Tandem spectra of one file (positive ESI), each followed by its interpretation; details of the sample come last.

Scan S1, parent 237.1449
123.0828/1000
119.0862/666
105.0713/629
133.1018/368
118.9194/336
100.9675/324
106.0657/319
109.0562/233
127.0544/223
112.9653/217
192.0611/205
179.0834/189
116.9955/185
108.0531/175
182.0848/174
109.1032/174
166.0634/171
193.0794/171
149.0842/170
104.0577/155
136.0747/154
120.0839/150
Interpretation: No formula scored well. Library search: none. Eluted at 32.3 min.

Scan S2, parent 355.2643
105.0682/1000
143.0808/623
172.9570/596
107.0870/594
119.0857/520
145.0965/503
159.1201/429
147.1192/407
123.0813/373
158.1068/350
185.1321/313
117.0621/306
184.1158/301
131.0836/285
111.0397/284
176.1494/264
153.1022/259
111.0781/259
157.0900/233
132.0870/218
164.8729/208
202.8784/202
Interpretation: Best ion formula, uncertain: C24H35O2+. A better scan would help confirm this. Some main peaks are unassigned, so the spectrum may be mixed. Eluted at 32.3 min.

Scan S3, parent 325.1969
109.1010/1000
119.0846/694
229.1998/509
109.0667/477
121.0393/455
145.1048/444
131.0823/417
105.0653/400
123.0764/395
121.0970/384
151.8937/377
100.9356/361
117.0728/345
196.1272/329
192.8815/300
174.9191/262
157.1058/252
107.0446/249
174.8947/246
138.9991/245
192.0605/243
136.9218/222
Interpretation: Fragments with one fitting formula: 121.0970 C4H13N2O2+, 109.1010 C8H13+. No formula scored well. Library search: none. Eluted at 32.3 min.

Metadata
Listed for the study as a whole: rat, mouse
Mass spectrometer: 6530 QTOF/MS
Preparation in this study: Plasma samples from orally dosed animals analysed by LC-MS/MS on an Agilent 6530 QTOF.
This injection: material: plasma; time: 2 h
Title: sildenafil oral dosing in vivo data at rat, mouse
